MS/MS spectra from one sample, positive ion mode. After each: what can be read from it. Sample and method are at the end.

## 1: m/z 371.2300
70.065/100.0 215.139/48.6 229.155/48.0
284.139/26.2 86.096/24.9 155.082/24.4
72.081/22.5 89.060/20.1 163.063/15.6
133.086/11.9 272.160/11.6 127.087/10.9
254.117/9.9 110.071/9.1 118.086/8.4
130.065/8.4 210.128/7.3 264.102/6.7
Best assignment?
Best ion formula, uncertain: C17H31N4O5+. A better scan would help confirm this. It comes off at 1.5 min.
Structure candidates for C17H30N4O5 [M+H]+, most likely first: CC(C)C(NC(=O)C(NC(=O)C1CCCN1C(=O)CN)C(C)C)C(=O)O (in silico), p=10%; none of these, p=90%
Assigned peaks: 70.065: C4H8N+; 72.081: C4H10N+; 86.096: C5H12N+; 110.071: C5H8N3+; 118.086: C5H12NO2+; 127.087: C6H11N2O+; 130.065: C9H8N+; 155.082: C7H11N2O2+; 163.063: C9H9NO2+•; 210.128: C15H16N+; 215.139: C10H19N2O3+; 229.155: C11H21N2O3+; 272.160: C12H22N3O4+ loss of C5H9NO

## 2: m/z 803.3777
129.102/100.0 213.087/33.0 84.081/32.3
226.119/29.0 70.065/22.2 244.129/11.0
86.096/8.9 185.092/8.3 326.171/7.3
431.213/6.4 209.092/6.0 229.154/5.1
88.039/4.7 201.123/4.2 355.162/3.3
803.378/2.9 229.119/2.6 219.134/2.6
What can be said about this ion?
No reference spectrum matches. Formula: undetermined. Low-mass fragments fit 129.102 C6H13N2O+, 86.096 C5H12N+, 84.081 C5H10N+, 70.065 C4H8N+. It comes off at 1.5 min.

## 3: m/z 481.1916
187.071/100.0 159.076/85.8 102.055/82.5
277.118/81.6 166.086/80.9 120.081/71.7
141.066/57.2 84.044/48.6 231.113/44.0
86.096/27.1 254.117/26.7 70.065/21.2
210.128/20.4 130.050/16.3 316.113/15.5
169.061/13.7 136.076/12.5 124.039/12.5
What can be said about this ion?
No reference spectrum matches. Candidate ion formulas, none certain: C21H29N4O9+ (100% of fragment height). Low-mass fragments fit 169.061 C7H9N2O3+, 159.076 C6H11N2O3+, 141.066 C6H9N2O2+, 136.076 C8H10NO+, 130.050 C5H8NO3+, 120.081 C8H10N+, 102.055 C4H8NO2+, 86.096 C5H12N+, 84.044 C4H6NO+, 70.065 C4H8N+. It comes off at 1.5 min.

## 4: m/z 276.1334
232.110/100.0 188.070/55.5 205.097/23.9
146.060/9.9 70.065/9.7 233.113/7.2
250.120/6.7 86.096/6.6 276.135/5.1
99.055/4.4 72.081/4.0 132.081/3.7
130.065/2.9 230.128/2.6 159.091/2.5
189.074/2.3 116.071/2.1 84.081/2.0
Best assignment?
The ion is C14H18N3O3+. It comes off at 1.5 min.

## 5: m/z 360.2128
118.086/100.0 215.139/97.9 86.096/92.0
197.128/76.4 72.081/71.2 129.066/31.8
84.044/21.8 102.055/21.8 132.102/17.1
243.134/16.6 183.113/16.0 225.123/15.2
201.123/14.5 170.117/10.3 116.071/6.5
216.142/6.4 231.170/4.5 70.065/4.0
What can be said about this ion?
Tentatively Glu-Ile-Val, CCC(C)C(NC(=O)C(N)CCC(=O)O)C(=O)NC(C(=O)O)C(C)C or a related isomer (C16H29N3O6, [M+H]+). It comes off at 1.6 min.
Structure candidates for C16H29N3O6 [M+H]+, most likely first: Glu-Ile-Val, CCC(C)C(NC(=O)C(N)CCC(=O)O)C(=O)NC(C(=O)O)C(C)C, p=34%; Glu-Leu-Val, CC(C)CC(NC(=O)C(N)CCC(=O)O)C(=O)NC(C(=O)O)C(C)C, p=9%; none of these, p=57%
Assigned peaks: 70.065: C4H8N+; 72.081: C4H10N+; 84.044: C4H6NO+; 86.096: C5H12N+; 102.055: C4H8NO2+; 116.071: C5H10NO2+; 118.086: C5H12NO2+; 129.066: C5H9N2O2+; 132.102: C6H14NO2+; 170.117: C9H16NO2+; 183.113: C9H15N2O2+; 197.128: C10H17N2O2+; 201.123: C9H17N2O3+; 215.139: C10H19N2O3+; 225.123: C11H17N2O3+; 231.170: C11H23N2O3+; 243.134: C11H19N2O4+

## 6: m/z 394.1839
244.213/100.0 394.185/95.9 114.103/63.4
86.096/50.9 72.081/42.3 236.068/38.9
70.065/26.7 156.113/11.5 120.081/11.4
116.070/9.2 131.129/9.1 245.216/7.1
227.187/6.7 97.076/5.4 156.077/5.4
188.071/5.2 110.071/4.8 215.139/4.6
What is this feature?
Best ion formula, uncertain: C18H29NNaO7+. This ion alone may not settle the call. It comes off at 1.6 min.

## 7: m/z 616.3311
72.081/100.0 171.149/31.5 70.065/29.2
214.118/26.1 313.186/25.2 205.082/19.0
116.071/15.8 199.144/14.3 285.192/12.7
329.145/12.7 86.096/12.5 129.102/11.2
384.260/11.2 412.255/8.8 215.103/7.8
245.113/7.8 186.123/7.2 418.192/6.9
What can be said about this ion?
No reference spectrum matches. Formula: undetermined. Low-mass fragments fit 171.149 C9H19N2O+, 129.102 C6H13N2O+, 116.071 C5H10NO2+, 86.096 C5H12N+, 72.081 C4H10N+, 70.065 C4H8N+. It comes off at 1.6 min.

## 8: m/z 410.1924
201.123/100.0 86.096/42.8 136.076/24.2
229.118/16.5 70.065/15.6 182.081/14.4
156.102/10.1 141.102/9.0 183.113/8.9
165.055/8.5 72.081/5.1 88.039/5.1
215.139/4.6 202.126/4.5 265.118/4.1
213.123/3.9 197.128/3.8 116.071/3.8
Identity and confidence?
Tentatively Asp-Ile-Tyr, CCC(C)C(NC(=O)C(N)CC(=O)O)C(=O)NC(Cc1ccc(O)cc1)C(=O)O or a related isomer (C19H27N3O7, [M+H]+). Class: Polypeptides. It comes off at 1.6 min.
Structure candidates for C19H27N3O7 [M+H]+, most likely first: Asp-Ile-Tyr, CCC(C)C(NC(=O)C(N)CC(=O)O)C(=O)NC(Cc1ccc(O)cc1)C(=O)O, p=32%; Asp-Leu-Tyr, CC(C)CC(NC(=O)C(N)CC(=O)O)C(=O)NC(Cc1ccc(O)cc1)C(=O)O, p=8%; none of these, p=60%
Assigned peaks: 70.065: C4H8N+; 72.081: C4H10N+; 86.096: C5H12N+; 88.039: C3H6NO2+; 136.076: C8H10NO+; 141.102: C7H13N2O+; 156.102: C8H14NO2+; 165.055: C9H9O3+; 182.081: C9H12NO3+; 183.113: C9H15N2O2+; 201.123: C9H17N2O3+; 215.139: C10H19N2O3+; 229.118: C10H17N2O4+; 265.118: C13H17N2O4+

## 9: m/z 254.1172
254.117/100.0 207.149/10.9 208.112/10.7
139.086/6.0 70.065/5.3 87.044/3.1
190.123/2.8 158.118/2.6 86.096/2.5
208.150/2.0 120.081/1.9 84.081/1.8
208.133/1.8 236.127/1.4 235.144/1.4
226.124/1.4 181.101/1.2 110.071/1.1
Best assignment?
Best ion formula, uncertain: C16H16NO2+. It comes off at 1.6 min.

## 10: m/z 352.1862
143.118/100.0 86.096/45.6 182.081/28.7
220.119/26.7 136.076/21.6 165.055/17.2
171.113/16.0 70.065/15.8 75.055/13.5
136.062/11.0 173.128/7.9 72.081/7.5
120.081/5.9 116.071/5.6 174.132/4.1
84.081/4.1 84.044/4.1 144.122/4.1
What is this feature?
Tentatively Gly-Ile-Tyr, CCC(C)C(NC(=O)CN)C(=O)NC(Cc1ccc(O)cc1)C(=O)O or a related isomer (C17H25N3O5, [M+H]+). It comes off at 1.6 min.
Structure candidates for C17H25N3O5 [M+H]+, most likely first: Gly-Leu-Tyr, CC(C)CC(NC(=O)CN)C(=O)NC(Cc1ccc(O)cc1)C(=O)O, p=20%; Gly-Ile-Tyr, CCC(C)C(NC(=O)CN)C(=O)NC(Cc1ccc(O)cc1)C(=O)O, p=12%; none of these, p=68%
Assigned peaks: 70.065: C4H8N+; 72.081: C4H10N+; 75.055: C2H7N2O+; 84.044: C4H6NO+; 84.081: C5H10N+; 86.096: C5H12N+; 116.071: C5H10NO2+; 120.081: C8H10N+; 136.076: C8H10NO+; 143.118: C7H15N2O+; 165.055: C9H9O3+; 171.113: C8H15N2O2+; 173.128: C8H17N2O2+; 182.081: C9H12NO3+

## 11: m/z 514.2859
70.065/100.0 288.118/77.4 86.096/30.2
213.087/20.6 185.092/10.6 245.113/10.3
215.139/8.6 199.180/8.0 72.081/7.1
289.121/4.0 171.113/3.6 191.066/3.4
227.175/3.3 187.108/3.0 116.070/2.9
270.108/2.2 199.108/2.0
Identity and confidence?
Ion C23H40N5O8+, likely [M+H]+ of C23H39N5O8; structure open. Class: Polypeptides. A better scan would help confirm this. It comes off at 1.6 min.
Structure candidates for C23H39N5O8 [M+H]+, most likely first: CCC(C)C(NC(=O)C1CCCN1C(=O)CNC(=O)C(N)C(C)C)C(=O)NC(CCC(=O)O)C(=O)O (in silico), p=15%; none of these, p=85%
Assigned peaks: 70.065: C4H8N+; 72.081: C4H10N+; 86.096: C5H12N+; 185.092: C8H13N2O3+; 199.180: C11H23N2O+; 213.087: C9H13N2O4+; 215.139: C10H19N2O3+; 245.113: C10H17N2O5+; 288.118: C11H18N3O6+

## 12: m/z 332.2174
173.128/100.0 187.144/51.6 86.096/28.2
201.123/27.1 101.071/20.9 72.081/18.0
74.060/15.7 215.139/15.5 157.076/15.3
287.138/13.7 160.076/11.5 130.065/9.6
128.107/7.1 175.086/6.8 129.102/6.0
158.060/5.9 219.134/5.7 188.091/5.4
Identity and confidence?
Ion C15H30N3O5+, likely [M+H]+ of C15H29N3O5; structure open. It comes off at 1.7 min.
Structure candidates for C15H29N3O5 [M+H]+, most likely first: Thr-Val-Leu, CC(C)CC(NC(=O)C(NC(=O)C(N)C(C)O)C(C)C)C(=O)O, p=20%; Thr-Val-Ile, CCC(C)C(NC(=O)C(NC(=O)C(N)C(C)O)C(C)C)C(=O)O, p=14%; none of these, p=66%
Assigned peaks: 72.081: C4H10N+; 74.060: C3H8NO+; 86.096: C5H12N+; 101.071: C4H9N2O+; 128.107: C7H14NO+; 129.102: C6H13N2O+; 130.065: C9H8N+; 157.076: C10H9N2+; 158.060: C10H8NO+; 160.076: C10H10NO+; 173.128: C8H17N2O2+; 175.086: C10H11N2O+; 187.144: C9H19N2O2+; 188.091: C8H14NO4+; 201.123: C9H17N2O3+; 215.139: C10H19N2O3+; 219.134: C9H19N2O4+

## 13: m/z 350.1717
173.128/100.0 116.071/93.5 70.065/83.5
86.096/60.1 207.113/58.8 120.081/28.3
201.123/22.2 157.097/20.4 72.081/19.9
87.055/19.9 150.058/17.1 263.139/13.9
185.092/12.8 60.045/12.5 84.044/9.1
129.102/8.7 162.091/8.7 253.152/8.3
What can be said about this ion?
Ion C14H28N3O5S+, likely [M+H]+ of C14H27N3O5S; structure open. It comes off at 1.7 min.
Structure candidates for C14H27N3O5S [M+H]+, most likely first: Ser-Ile-Met, CCC(C)C(NC(=O)C(N)CO)C(=O)NC(CCSC)C(=O)O, p=30%; Ser-Leu-Met, CSCCC(NC(=O)C(CC(C)C)NC(=O)C(N)CO)C(=O)O, p=16%; none of these, p=54%
Assigned peaks: 60.045: C2H6NO+; 70.065: C4H8N+; 72.081: C4H10N+; 84.044: C4H6NO+; 86.096: C5H12N+; 87.055: C3H7N2O+; 116.071: C5H10NO2+; 120.081: C8H10N+; 129.102: C6H13N2O+; 150.058: C5H12NO2S+; 157.097: C7H13N2O2+; 162.091: C10H12NO+; 173.128: C8H17N2O2+; 185.092: C8H13N2O3+; 201.123: C9H17N2O3+; 207.113: C11H15N2O2+; 263.139: C14H19N2O3+ loss of H9NO2S

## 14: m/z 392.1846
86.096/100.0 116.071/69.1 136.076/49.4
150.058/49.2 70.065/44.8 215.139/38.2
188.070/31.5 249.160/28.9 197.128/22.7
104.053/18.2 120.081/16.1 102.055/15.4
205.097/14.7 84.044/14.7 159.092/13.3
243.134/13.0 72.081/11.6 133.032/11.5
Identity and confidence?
Tentatively Glu-Leu-Met, CSCCC(NC(=O)C(CC(C)C)NC(=O)C(N)CCC(=O)O)C(=O)O or a related isomer (C16H29N3O6S, [M+H]+). It comes off at 1.7 min.
Structure candidates for C16H29N3O6S [M+H]+, most likely first: Glu-Leu-Met, CSCCC(NC(=O)C(CC(C)C)NC(=O)C(N)CCC(=O)O)C(=O)O, p=41%; none of these, p=59%
Assigned peaks: 70.065: C4H8N+; 72.081: C4H10N+; 84.044: C4H6NO+; 86.096: C5H12N+; 102.055: C4H8NO2+; 104.053: C4H10NS+; 116.071: C5H10NO2+; 120.081: C8H10N+; 133.032: C5H9O2S+; 136.076: C8H10NO+; 150.058: C5H12NO2S+; 159.092: C10H11N2+; 188.070: C11H10NO2+; 197.128: C10H17N2O2+; 205.097: C11H13N2O2+; 215.139: C10H19N2O3+; 243.134: C11H19N2O4+; 249.160: C14H21N2O2+

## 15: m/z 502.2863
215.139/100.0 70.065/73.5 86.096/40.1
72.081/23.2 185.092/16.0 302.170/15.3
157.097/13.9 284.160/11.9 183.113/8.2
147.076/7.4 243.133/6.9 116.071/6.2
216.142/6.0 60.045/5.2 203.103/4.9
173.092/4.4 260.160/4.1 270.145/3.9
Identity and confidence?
Ion C22H40N5O8+, likely [M+H]+ of C22H39N5O8; structure open. It comes off at 1.7 min.
Assigned peaks: 60.045: C2H6NO+; 70.065: C4H8N+; 72.081: C4H10N+; 86.096: C5H12N+; 116.071: C5H10NO2+; 147.076: C5H11N2O3+; 157.097: C7H13N2O2+; 173.092: C7H13N2O3+; 183.113: C9H15N2O2+; 185.092: C8H13N2O3+; 203.103: C8H15N2O4+; 215.139: C10H19N2O3+; 243.133: C11H19N2O4+; 260.160: C11H22N3O4+; 284.160: C13H22N3O4+; 302.170: C13H24N3O5+

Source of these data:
Source given for the study: environmental samples
Instrument: Q Exactive
Preparation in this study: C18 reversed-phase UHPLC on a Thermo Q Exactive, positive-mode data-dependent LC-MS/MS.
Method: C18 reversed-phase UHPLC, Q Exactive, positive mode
Data set: EMP 500 Metabolomics
